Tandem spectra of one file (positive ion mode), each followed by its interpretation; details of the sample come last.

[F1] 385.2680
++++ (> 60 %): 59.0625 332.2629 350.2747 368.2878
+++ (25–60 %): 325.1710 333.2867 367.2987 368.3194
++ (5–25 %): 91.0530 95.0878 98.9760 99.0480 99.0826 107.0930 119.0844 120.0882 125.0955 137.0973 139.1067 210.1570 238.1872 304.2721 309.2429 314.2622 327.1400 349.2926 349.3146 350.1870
Precursor loses HCl to 349.2926. Low-mass fragments fit 137.0973 C9H13O+. No formula scored well. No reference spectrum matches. Retention 55 s.

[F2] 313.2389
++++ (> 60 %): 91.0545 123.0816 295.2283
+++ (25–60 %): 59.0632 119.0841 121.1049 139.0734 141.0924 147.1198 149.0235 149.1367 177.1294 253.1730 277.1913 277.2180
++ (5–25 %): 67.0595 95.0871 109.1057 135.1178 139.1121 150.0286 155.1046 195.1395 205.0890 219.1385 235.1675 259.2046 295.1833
Precursor loses H2O to 295.2283, 2 H2O to 277.2180. Ranked ion formulas (unconfirmed): C18H33O4+ 0.67. Top candidate: [M+H]+ of C18H32O4. If C18H33O4+: fragment formulas: 295.2283 C18H31O3+, 277.2180 C18H29O2+, 123.0816 C8H11O+, 91.0545 C7H7+. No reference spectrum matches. Retention 36 s.

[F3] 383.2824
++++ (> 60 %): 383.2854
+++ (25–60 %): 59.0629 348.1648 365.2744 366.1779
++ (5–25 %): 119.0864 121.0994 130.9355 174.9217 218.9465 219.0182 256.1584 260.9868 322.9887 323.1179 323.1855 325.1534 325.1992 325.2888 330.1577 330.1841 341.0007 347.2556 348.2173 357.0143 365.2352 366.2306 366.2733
Precursor loses H2O to 365.2744. Low-mass fragments fit 119.0864 C9H11+. No formula scored well. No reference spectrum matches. Retention 44 s.

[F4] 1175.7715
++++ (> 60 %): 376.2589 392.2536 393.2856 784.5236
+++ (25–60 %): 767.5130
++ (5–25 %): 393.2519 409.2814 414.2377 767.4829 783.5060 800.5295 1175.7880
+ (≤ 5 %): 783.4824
Ion formula probably C58H103N12O13+. (p = 0.64). Retention 48 s.
Structure candidates for C58H102N12O13 [M+H]+, most likely first: Trichorozin-III, CCC(C)C(NC(=O)C(CC(N)=O)NC(=O)C(C)(C)NC(C)=O)C(=O)NC(CC(C)C)C(=O)NC(C)(C)C(=O)N1CCCC1C(=O)NC(C(=O)NC(CC(C)C)C(=O)NC(C)(C)C(=O)N1CCCC1C(=O)NC(CO)CC(C)C)C(C)CC, p=6%; Hypomurocin A-4, CCC(C)C(NC(=O)C(CCC(N)=O)NC(=O)C(C)(C)NC(C)=O)C(=O)NC(C(=O)NC(C)(C)C(=O)N1CCCC1C(=O)NC(CC(C)C)C(=O)NC(CC(C)C)C(=O)NC(C)(C)C(=O)N1CCCC1C(=O)NC(CO)CC(C)C)C(C)C, p=6%; Hypomurocin A-2, CCC(C)(NC(C)=O)C(=O)NC(CCC(N)=O)C(=O)NC(C(=O)NC(C(=O)NC(C)(C)C(=O)N1CCCC1C(=O)NC(CC(C)C)C(=O)NC(CC(C)C)C(=O)NC(C)(C)C(=O)N1CCCC1C(=O)NC(CO)CC(C)C)C(C)C)C(C)C, p=6%; CCC(C)C(NC(=O)C(CC(N)=O)NC(=O)C(C)(C)NC(C)=O)C(=O)NC(C(=O)NC(C)(C)C(=O)N1CCCC1C(=O)NC(CC(C)C)C(=O)NC(CC(C)C)C(=O)NC(C)(C)C(=O)N1CCCC1C(=O)NC(CO)CC(C)C)C(C)CC, p=4%; not listed, p=78%

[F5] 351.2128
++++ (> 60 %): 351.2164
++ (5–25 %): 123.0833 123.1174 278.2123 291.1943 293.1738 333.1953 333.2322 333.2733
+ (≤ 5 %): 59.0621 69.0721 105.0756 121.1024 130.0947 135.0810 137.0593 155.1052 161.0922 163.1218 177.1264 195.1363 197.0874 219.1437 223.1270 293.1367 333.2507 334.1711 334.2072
Precursor loses C2H4O2 to 291.1943. Low-mass fragments fit 123.1174 C9H15+, 121.1024 C9H13+. No formula scored well. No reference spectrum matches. Retention 36 s.

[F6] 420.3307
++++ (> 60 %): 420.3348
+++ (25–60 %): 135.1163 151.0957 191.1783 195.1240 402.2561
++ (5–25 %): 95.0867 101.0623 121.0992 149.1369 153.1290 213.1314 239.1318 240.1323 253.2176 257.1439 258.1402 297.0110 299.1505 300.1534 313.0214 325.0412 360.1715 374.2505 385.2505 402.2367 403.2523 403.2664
Ion formula probably C22H46NO6+. A better scan would help confirm this. Retention 55 s.

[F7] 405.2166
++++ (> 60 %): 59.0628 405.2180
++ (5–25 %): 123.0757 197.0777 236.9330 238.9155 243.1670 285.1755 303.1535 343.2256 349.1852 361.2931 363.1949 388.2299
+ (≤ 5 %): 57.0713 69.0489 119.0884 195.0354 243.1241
Composition C25H29N2O3+; not identified further. Another ion of the same compound would help confirm this. Retention 53 s.

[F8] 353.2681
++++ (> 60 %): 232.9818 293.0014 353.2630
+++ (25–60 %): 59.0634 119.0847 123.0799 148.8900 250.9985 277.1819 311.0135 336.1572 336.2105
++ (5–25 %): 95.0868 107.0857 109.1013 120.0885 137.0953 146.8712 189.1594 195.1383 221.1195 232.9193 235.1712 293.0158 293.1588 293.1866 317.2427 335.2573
Precursor loses H2O to 335.2573. Low-mass fragments fit 109.1013 C8H13+, 107.0857 C8H11+, 95.0868 C7H11+. No formula scored well. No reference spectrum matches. Retention 54 s.

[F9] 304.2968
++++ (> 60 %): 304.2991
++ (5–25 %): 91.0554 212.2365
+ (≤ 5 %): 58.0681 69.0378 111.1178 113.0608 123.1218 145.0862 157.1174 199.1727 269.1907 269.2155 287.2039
Ion formula probably C21H38N+. A better scan would help confirm this. (p = 0.72). Retention 52 s.

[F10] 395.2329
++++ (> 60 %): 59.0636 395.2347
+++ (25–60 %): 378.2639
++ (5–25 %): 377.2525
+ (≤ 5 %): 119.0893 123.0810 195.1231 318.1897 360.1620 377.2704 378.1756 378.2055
Composition C24H31N2O3+; not identified further. Another ion of the same compound would help confirm this. Much of the strong signal is not assigned to this ion. Retention 53 s.

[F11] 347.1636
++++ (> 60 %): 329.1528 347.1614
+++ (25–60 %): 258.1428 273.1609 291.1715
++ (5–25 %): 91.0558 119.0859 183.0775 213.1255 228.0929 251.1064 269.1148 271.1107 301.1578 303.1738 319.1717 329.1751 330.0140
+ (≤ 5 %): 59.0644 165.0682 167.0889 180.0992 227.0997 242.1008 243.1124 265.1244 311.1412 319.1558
Precursor loses H2O to 329.1528, CO to 319.1717, CO2 to 303.1738, CH2O2 to 301.1578. Low-mass fragments fit 119.0859 C9H11+. No formula scored well. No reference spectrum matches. Retention 52 s.

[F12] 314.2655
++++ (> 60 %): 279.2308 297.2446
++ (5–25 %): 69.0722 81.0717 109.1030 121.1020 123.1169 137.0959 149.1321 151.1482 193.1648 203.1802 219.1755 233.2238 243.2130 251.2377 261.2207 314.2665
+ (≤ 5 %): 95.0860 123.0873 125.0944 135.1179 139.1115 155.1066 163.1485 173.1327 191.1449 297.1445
Precursor loses H2O + NH3 to 279.2308. No formula scored well. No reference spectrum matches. Retention 46 s.

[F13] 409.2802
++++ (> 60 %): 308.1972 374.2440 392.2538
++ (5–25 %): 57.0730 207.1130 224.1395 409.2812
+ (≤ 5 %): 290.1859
Precursor loses NH3 to 392.2538, H2O + NH3 to 374.2440. Peaks explained: 392.2538 C21H34N3O4+, 374.2440 C21H32N3O3+, 308.1972 C16H26N3O3+, 207.1130 C11H15N2O2+. Ion formula probably C21H37N4O4+. (p = 0.89). Retention 45 s.
Structure candidates for C21H33N3O4 [M+NH4]+, most likely first: CC(C)(C)C(=O)Nc1cc(NC(=O)C(C)(C)C)c(O)c(NC(=O)C(C)(C)C)c1 (in silico), p=17%; not listed, p=83%

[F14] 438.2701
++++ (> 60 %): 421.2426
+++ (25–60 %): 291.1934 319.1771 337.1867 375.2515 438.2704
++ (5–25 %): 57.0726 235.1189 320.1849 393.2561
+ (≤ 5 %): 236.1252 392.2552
Fragment formulas: 421.2426 C21H33N4O5+, 291.1934 C13H27N2O5+. C21H36N5O5+; most likely C21H32N4O5 as [M+NH4]+. No structure assigned. (p = 0.83). Retention 49 s.
Structure candidates for C21H32N4O5 [M+NH4]+, most likely first: CC(C)(C)C(=O)Nc1cc(NC(=O)C(C)(C)C)c([N+](=O)[O-])cc1NC(=O)C(C)(C)C (in silico), p=20%; not listed, p=80%

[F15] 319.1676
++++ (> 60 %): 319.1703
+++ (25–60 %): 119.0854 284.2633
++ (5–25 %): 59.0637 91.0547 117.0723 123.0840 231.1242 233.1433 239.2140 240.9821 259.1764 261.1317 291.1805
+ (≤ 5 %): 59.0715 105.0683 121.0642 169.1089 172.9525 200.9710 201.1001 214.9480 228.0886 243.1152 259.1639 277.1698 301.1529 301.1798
Low-mass fragments fit 119.0854 C9H11+, 91.0547 C7H7+. Possible markers: 91.0547 (benzyl or tropylium). No formula scored well. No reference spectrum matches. Retention 57 s.

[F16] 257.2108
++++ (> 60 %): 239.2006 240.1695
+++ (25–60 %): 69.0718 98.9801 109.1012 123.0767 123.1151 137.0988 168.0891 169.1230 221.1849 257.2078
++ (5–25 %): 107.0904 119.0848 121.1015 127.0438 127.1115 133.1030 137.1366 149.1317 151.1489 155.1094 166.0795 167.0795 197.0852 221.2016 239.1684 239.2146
Precursor loses H2O to 239.2006. Ion formula probably C15H29O3+. Much of the strong signal is not assigned to this ion. Retention 35 s.

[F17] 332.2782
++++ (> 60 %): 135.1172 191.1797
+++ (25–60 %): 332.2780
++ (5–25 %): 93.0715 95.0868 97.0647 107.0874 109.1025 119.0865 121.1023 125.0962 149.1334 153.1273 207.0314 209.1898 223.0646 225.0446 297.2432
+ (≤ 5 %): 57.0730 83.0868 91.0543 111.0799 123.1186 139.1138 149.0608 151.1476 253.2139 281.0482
Precursor loses H2O + NH3 to 297.2432. Assigned ions: 297.2432 C18H33O3+, 153.1273 C10H17O+, 135.1172 C10H15+, 121.1023 C9H13+, 109.1025 C8H13+, 95.0868 C7H11+. C18H38NO4+; most likely C18H34O4 as [M+NH4]+. No structure assigned. (p = 0.75). Retention 52 s.
Structure candidates for C18H34O4 [M+NH4]+, most likely first: CC(C)CC(C)(C#CC(C)(CC(C)C)OCCO)OCCO, p=49%; 2-(2-hydroxyethoxy)ethyl (Z)-tetradec-9-enoate, CCCCC=CCCCCCCCC(=O)OCCOCCO, p=4%; not listed, p=47%

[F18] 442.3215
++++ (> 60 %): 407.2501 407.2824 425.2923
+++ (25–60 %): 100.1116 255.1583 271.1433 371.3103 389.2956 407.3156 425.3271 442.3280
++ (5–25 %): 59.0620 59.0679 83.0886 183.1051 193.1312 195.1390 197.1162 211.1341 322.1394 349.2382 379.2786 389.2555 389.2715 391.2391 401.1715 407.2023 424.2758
Low-mass fragments fit 100.1116 C6H14N+. No formula scored well. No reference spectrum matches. Retention 56 s.

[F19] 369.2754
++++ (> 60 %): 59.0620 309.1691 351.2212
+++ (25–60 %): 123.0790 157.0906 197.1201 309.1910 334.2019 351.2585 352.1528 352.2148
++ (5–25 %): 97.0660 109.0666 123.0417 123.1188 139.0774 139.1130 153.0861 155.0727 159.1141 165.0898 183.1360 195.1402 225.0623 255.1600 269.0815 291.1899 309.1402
Low-mass fragments fit 139.1130 C9H15O+, 97.0660 C6H9O+. No formula scored well. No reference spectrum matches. Retention 36 s.

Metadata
Organism: Mus musculus
Genotype: db/db diabetic
Method: positive ion mode
Material: Kidney
Health: diabetic
Project: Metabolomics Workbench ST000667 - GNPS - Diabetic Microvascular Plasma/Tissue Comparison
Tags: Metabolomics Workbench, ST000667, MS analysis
